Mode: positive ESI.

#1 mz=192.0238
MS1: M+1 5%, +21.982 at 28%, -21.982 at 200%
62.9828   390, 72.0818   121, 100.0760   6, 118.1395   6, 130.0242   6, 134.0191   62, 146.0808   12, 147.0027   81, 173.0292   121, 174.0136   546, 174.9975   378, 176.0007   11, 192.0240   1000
Neutral losses: NH3 to 174.9975, H2O to 174.0136, CH3NO to 147.0027, C5H7NO3 to 62.9828. Observed at 72 s. CE 30.

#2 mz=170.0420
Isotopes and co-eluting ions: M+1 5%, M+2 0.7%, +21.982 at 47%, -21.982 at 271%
72.0818   434, 89.0717   28, 110.0720   23, 124.0876   49, 151.0486   429, 152.0323   1000 (C5H7NNaO3+ (H2O lost)), 153.0347   40
Likely glutamic acid, NC(CCC(=O)O)C(=O)O (C5H9NO4, [M+Na]+). Likely class: Carboxylic acids and derivatives. Confidence 0.87. Observed at 73 s. CE 30.
Candidates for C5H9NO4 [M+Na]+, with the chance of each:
glutamic acid, NC(CCC(=O)O)C(=O)O: 0.87
none of these: 0.13

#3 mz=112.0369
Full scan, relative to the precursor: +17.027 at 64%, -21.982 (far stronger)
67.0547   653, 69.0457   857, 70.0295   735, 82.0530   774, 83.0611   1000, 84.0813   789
Tentative composition C3H7NNaO2+. Another ion of the same compound would help confirm this. Observed at 74 s. CE 30.

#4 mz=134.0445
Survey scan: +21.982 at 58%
50.8974   40, 74.0246   1000 (C2H4NO2+ (C2H4O2 lost)), 79.0550   48, 88.0402   772 (C3H6NO2+ (CH2O2 lost)), 90.0556   56 (C3H8NO2+ (CO2 lost)), 91.0590   213, 92.0597   59, 102.0924   65, 105.0704   290, 106.0737   60, 107.0492   57, 116.0355   141 (C4H6NO3+ (H2O lost)), 118.0786   44
Likely Aspartic acid, NC(CC(=O)O)C(=O)O (C4H7NO4, [M+H]+). Confidence 0.79. Observed at 74 s. CE 30.
Candidates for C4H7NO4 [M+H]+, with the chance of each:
Aspartic acid, NC(CC(=O)O)C(=O)O: 0.79
2-acetyloxy-2-aminoacetic acid, CC(=O)OC(N)C(=O)O: 0.03
none of these: 0.18

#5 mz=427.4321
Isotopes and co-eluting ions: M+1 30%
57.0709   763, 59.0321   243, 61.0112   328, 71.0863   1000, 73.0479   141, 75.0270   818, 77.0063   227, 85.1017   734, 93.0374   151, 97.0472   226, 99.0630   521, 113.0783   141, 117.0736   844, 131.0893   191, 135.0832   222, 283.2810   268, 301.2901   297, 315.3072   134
Small ions: 85.1017 C6H13+, 71.0863 C5H11+. Observed at 74 s. CE 30.

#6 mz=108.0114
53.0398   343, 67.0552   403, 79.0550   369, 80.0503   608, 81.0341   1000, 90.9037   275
Tentative composition C2H6NO2S+. Another ion of the same compound would help confirm this. Some main peaks are unassigned, so the spectrum may be mixed. Observed at 75 s. CE 30.

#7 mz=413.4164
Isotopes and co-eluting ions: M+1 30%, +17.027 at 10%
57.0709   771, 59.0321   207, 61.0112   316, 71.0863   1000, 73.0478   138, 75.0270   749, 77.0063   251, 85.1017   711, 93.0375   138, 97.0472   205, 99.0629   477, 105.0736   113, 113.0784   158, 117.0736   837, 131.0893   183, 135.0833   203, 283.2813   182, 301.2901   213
Small ions: 85.1017 C6H13+, 71.0863 C5H11+. Observed at 75 s. CE 30.

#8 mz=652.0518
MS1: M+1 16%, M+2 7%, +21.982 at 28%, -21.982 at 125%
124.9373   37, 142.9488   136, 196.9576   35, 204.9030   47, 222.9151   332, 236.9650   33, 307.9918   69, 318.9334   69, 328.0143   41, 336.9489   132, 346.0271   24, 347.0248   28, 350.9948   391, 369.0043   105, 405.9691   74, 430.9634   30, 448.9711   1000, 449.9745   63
Reads as inorganic or metal-containing ion. Confidence 0.80. Observed at 75 s. CE 30.

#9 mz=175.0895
60.0567   178, 70.0657   141 (C4H8N+), 72.0817   44 (C4H10N+), 84.0447   17, 88.0222   1000 (C3H6NS+ (C4H9NO lost)), 98.9845   22, 113.0719   53 (C5H9N2O+ (C2H6S lost)), 114.9571   16, 115.0870   22, 116.0709   213, 128.0708   21, 130.0325   880 (C5H8NOS+ (C2H7N lost)), 131.0355   21, 134.0189   46, 137.0721   16, 142.9487   19, 158.0923   83, 159.0756   134
Tentative composition C7H15N2OS+. Confidence 0.51. Observed at 76 s. CE 30.

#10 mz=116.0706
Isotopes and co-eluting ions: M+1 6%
70.0662   1000 (C4H8N+ (CH2O2 lost)), 71.0693   26, 116.0711   384 (C5H10NO2+ (precursor))
Composition C5H10NO2+; not identified further. May be an in-source fragment. Confidence 0.98. Observed at 76 s. CE 30.

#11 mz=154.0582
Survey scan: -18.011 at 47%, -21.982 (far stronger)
81.0450   14, 90.9037   31, 95.0863   11, 96.9222   36, 109.1014   13, 122.0713   57, 122.9304   29, 136.0489   1000 (C4H7N3NaO+ (H2O lost)), 137.0518   20, 140.9404   34
Likely Creatine, CN(CC(=O)O)C(=N)N (C4H9N3O2, [M+Na]+). Another ion of the same compound would help confirm this. Confidence 0.80. Observed at 77 s. CE 30.

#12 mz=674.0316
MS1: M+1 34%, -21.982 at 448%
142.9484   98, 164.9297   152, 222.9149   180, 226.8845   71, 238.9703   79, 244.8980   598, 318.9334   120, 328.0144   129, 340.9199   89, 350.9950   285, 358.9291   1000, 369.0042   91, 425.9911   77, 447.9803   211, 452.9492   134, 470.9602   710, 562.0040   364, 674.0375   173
Reads as inorganic or metal-containing ion. Confidence 0.80. Observed at 77 s. CE 30.

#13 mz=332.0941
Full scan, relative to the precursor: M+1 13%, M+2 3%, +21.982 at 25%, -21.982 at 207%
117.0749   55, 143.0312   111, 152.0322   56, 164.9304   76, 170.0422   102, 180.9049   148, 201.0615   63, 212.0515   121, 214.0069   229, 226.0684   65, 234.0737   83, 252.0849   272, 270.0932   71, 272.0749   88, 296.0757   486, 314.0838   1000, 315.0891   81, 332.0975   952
Ion C11H19NNaO9+, likely [M+Na]+ of C11H19NO9; structure open. Observed at 77 s. CE 30.

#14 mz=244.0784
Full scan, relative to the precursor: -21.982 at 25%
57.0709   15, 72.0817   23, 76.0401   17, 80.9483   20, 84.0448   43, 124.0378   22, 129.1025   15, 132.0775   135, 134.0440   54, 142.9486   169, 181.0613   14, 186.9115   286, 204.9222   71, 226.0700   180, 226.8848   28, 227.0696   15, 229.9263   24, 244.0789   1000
Ion C8H15NNaO6+, likely [M+Na]+ of C8H15NO6; structure open. Observed at 78 s. CE 30.

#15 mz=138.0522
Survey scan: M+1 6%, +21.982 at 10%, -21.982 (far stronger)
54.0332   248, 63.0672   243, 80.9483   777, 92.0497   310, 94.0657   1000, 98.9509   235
Composition C5H9NNaO2+; not identified further. Another ion of the same compound would help confirm this. Observed at 78 s. CE 30.

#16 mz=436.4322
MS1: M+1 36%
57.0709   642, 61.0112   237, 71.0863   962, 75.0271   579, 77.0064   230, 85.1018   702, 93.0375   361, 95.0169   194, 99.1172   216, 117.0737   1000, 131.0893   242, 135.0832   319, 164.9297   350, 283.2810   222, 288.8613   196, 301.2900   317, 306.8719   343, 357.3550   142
Small ions: 99.1172 C7H15+, 85.1018 C6H13+, 71.0863 C5H11+. Observed at 78 s. CE 30.

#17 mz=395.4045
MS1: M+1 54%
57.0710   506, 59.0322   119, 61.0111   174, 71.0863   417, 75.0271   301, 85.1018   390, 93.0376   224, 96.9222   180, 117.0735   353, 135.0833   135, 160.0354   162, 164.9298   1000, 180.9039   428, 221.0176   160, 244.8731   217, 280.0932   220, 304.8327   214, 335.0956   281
Small ions: 85.1018 C6H13+, 71.0863 C5H11+. Observed at 78 s. CE 30.

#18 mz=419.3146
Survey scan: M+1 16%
57.0709   444 (C4H9+), 71.0863   1000 (C5H11+), 80.9483   59, 85.1018   493 (C6H13+), 104.1079   70, 116.0710   88, 122.0713   98, 149.0232   845 (C8H5O3+), 164.9300   122, 180.9043   142, 214.0056   50, 244.0789   50, 244.8687   108, 246.8694   52, 288.8616   52, 304.8340   115, 321.0124   59, 322.8422   71
Ion C26H43O4+, likely [M+H]+ of C26H42O4; structure open. This scan alone may not settle the call. Confidence 0.84. Observed at 79 s. CE 30.
Candidates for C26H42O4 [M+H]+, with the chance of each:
Maxacalcitol, C=C1C(=CC=C2CCCC3(C)C2CCC3C(C)OCCC(C)(C)O)CC(O)CC1O: 0.21
Diisononyl phthalate, CC(C)CCCCCCOC(=O)c1ccccc1C(=O)OCCCCCCC(C)C: 0.08
bis(4,5-dimethylheptyl) benzene-1,2-dicarboxylate, CCC(C)C(C)CCCOC(=O)c1ccccc1C(=O)OCCCC(C)C(C)CC: 0.05
Octyl decyl phthalate, CCCCCCCCCCOC(=O)c1ccccc1C(=O)OCCCCCCCC: 0.04
Bis(3,5,5-trimethylhexyl) phthalate, CC(CCOC(=O)c1ccccc1C(=O)OCCC(C)CC(C)(C)C)CC(C)(C)C: 0.03
none of these: 0.59

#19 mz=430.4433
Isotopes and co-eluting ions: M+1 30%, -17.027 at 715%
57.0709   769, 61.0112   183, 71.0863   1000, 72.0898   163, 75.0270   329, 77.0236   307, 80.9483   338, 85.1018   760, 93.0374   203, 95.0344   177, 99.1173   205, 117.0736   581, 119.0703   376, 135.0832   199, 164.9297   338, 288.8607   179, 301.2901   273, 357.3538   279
Small ions: 119.0703 C5H11O3+, 99.1173 C7H15+, 85.1018 C6H13+, 77.0236 C2H5O3+, 71.0863 C5H11+. Observed at 79 s. CE 30.

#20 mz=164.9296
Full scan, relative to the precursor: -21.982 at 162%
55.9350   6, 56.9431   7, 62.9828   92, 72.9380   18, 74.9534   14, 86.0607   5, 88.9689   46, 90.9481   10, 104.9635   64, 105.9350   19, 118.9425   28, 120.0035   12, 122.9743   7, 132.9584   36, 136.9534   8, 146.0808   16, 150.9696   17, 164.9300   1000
Reads as inorganic or metal-containing ion. Confidence 0.80. Observed at 79 s. CE 30.

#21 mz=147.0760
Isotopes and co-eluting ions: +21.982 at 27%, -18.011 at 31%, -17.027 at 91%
60.0818   168 (C3H10N+ (C2HNO3 lost)), 84.0448   1000 (C4H6NO+ (CH5NO2 lost)), 85.0289   48 (C4H5O2+ (CH6N2O lost)), 87.0443   299 (C4H7O2+ (CH4N2O lost)), 102.0552   400 (C4H8NO2+ (CH3NO lost)), 130.0496   680 (C5H8NO3+ (NH3 lost))
Likely Glutamine, NC(=O)CCC(N)C(=O)O (C5H10N2O3, [M+H]+). Confidence 0.89. Observed at 79 s. CE 30.
Candidates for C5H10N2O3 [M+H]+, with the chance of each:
Glutamine, NC(=O)CCC(N)C(=O)O: 0.89
none of these: 0.11

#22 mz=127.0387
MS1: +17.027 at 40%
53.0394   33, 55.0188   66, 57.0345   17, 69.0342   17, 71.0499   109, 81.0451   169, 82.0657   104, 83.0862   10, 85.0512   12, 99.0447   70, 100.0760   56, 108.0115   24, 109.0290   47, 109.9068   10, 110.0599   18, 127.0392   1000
Composition C6H7O3+; not identified further. Observed at 79 s. CE 30.

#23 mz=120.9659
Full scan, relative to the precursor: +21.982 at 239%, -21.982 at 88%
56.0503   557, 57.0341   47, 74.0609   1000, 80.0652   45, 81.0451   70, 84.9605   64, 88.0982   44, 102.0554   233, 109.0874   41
Unassigned. Observed at 80 s. CE 30.

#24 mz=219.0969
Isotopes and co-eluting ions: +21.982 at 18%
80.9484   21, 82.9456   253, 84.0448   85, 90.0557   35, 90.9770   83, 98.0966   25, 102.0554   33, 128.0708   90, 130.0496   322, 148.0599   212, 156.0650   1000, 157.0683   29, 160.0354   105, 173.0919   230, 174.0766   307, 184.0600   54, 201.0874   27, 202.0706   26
Composition C8H15N2O5+; not identified further. This scan alone may not settle the call. Observed at 80 s. CE 30.

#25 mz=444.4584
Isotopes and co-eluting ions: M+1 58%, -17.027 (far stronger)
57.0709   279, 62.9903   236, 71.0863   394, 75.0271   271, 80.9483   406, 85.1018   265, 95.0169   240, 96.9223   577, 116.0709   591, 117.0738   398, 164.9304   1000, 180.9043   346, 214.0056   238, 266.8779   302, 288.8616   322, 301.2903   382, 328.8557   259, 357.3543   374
Small ions: 116.0709 C5H10NO2+, 85.1018 C6H13+, 71.0863 C5H11+. Observed at 80 s. CE 30.

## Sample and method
Organism: Homo sapiens
Mass spectrometer: Agilent 6545 QTOF
Run details: extract: 80% methanol; genotype: control (empty vector); strain: MDA-MB-231; material: breast cancer cells; chromatography: Reversed phase; Agilent InfityLab Poroshell 120 SB-C18 (100 x 2.1mm, 2.7um)
Dataset: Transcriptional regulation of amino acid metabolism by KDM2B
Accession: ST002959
